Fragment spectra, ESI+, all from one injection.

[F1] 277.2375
81.0704 35
85.1017 218 C6H13+
89.0602 999
90.0634 53
93.0703 55 C7H9+
95.0859 50 C7H11+
107.0706 53 C4H11O3+
107.0858 45 C8H11+
109.1014 31
121.1012 41 C9H13+
133.0859 193
135.1167 43 C10H15+
151.0964 296 C6H15O4+
Annotation?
[M+H]+ of C15H32O4; best candidate, uncertain: 2-[2-(2-nonoxyethoxy)ethoxy]ethanol, CCCCCCCCCOCCOCCOCCO. It comes off at 5.1 min.
Ranked candidates for C15H32O4 [M+H]+: 2-[2-(2-nonoxyethoxy)ethoxy]ethanol, CCCCCCCCCOCCOCCOCCO 0.64; not listed 0.36

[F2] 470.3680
85.1017 193 C6H13+
89.0602 999 C4H9O2+
90.0634 48
117.0911 52 C6H13O2+
127.1482 41 C9H19+
133.0859 541
134.0891 40
171.1742 45 C11H23O+
177.1120 167 C8H17O4+
215.2003 90 C13H27O2+
259.2264 59
327.2007 90 C14H31O8+
453.3415 159 C23H49O8+
454.3445 49
Best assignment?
[M+NH4]+ of C23H48O8; best candidate, uncertain: CCCCCCCCCOCCOCCOCCOCCOCCOCCOCCO. It comes off at 5.1 min.
Ranked candidates for C23H48O8 [M+NH4]+: CCCCCCCCCOCCOCCOCCOCCOCCOCCOCCO 0.62; not listed 0.38

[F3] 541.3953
85.1017 194 C6H13+
87.0445 59 C4H7O2+
89.0602 999 C4H9O2+
90.0634 41
117.0911 58 C6H13O2+
125.0961 31
127.1482 32
133.0859 455
134.0891 38
171.1741 34
177.1119 119 C8H17O4+
189.1122 30
215.2003 44 C13H27O2+
What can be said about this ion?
Tentative composition C27H57O10+. Another ion of the same compound would help confirm this. It comes off at 5.1 min.

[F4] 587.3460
87.0446 227 C4H7O2+
89.0602 463 C4H9O2+
97.1016 354 C7H13+
109.1014 261 C8H13+
125.0962 587 C8H13O+
133.0859 227
189.1120 564 C9H17O4+
199.1691 999 C12H23O2+
200.1724 239
227.1275 794 C12H19O4+
397.2215 206 C21H33O7+
399.2373 391 C21H35O7+
415.2321 171 C21H35O8+
569.3295 167 C30H49O10+
Best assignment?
Tentative composition C30H51O11+. It comes off at 5.1 min.

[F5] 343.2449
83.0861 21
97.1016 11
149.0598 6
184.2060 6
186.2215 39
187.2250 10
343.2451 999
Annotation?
Composition C17H36NaO5+; not identified further. Another ion of the same compound would help confirm this. It comes off at 5.1 min.

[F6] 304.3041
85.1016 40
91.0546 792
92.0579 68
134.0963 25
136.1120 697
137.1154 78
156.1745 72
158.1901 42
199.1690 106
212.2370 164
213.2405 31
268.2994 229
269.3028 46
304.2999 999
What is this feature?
Low-mass fragments fit 158.1901 C10H24N+, 91.0546 C7H7+, 85.1016 C6H13+. No confident formula. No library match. It comes off at 5.1 min.

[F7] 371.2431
81.0704 57 C6H9+
83.0861 109 C6H11+
89.0602 62 C4H9O2+
91.0546 35 C7H7+
97.1016 259 C7H13+
107.0858 78 C8H11+
109.1014 95 C8H13+
125.0962 319 C8H13O+
127.1118 183 C8H15O+
171.1014 45 C9H15O3+
189.1120 251 C9H17O4+
227.1273 81 C12H19O4+
268.2631 137
371.2406 999 C20H35O6+ precursor
What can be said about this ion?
Likely formula C20H34O6 ([M+H]+, ion C20H35O6+). It comes off at 5.1 min.

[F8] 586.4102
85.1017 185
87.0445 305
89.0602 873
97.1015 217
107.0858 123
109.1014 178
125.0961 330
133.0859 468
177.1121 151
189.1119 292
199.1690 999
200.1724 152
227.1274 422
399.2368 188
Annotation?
Low-mass fragments fit 109.1014 C8H13+, 107.0858 C8H11+, 97.1015 C7H13+, 89.0602 C4H9O2+, 87.0445 C4H7O2+, 85.1017 C6H13+. No confident formula. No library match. It comes off at 5.1 min.

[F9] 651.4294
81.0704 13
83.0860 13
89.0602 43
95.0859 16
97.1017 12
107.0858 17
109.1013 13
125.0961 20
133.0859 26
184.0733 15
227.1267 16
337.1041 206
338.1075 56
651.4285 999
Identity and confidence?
Composition C31H64NaO12+; not identified further. Another ion of the same compound would help confirm this. It comes off at 5.1 min.

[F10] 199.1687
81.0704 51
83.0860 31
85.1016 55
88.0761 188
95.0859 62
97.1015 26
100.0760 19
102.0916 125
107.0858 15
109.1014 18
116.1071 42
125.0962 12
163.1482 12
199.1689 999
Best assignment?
Composition C12H23O2+; not identified further. This scan alone may not settle the call. It comes off at 5.1 min.

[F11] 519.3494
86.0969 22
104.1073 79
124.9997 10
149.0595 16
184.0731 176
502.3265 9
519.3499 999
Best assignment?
Low-mass fragments fit 104.1073 C5H14NO+, 86.0969 C5H12N+. Ranked ion formulas (unconfirmed): C26H48N4NaO5+ (score 0.15, explains 100%). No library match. It comes off at 5.1 min.

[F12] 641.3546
87.0445 189 C4H7O2+
89.0602 371 C4H9O2+
95.0859 165 C7H11+
97.1016 260 C7H13+
101.0600 313 C5H9O2+
107.0858 189 C8H11+
109.1014 169 C8H13+
125.0962 396 C8H13O+
133.0875 205
163.1116 236 C11H15O+
189.1119 346 C9H17O4+
227.1274 999 C12H19O4+
397.2219 250 C21H33O7+
453.2470 224 C24H37O8+
Annotation?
Likely formula C33H52O12 ([M+H]+, ion C33H53O12+). It comes off at 5.1 min.

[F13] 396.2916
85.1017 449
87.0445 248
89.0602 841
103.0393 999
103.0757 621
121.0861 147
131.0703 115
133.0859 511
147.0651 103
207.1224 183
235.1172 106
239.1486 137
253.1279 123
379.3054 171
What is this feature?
Low-mass fragments fit 121.0861 C5H13O3+, 103.0757 C5H11O2+, 103.0393 C4H7O3+, 89.0602 C4H9O2+, 87.0445 C4H7O2+, 85.1017 C6H13+. No confident formula. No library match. It comes off at 5.1 min.

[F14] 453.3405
80.0549 74
85.1017 119 C6H13+
87.0445 68 C4H7O2+
89.0602 619 C4H9O2+
102.0679 61
124.0808 36
133.0859 315
177.1120 89 C8H17O4+
199.1691 999 C12H23O2+
200.1723 87
453.3359 81
What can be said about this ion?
Composition C23H49O8+; not identified further. This scan alone may not settle the call. It comes off at 5.1 min.

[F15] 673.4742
85.1017 191 C6H13+
87.0446 114 C4H7O2+
89.0602 999 C4H9O2+
90.0634 46
117.0912 86 C6H13O2+
127.1481 40
133.0859 460
134.0893 31
171.1742 34
177.1120 125 C8H17O4+
199.1691 257 C12H23O2+
215.2004 37
Which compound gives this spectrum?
Tentatively CCCCCCCCCOCCOCCOCCOCCOCCOCCOCCOCCOCCOCCOCCOCCO or a related isomer (C33H68O13, [M+H]+). It comes off at 5.1 min.
Ranked candidates for C33H68O13 [M+H]+: CCCCCCCCCOCCOCCOCCOCCOCCOCCOCCOCCOCCOCCOCCOCCO 0.41; not listed 0.59

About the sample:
Listed for the study as a whole: Homo sapiens, environmental samples
Mass spectrometer: Orbitrap (Q-Exactive)
Preparation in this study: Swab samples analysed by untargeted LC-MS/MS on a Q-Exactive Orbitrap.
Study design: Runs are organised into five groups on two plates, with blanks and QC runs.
Material: swab
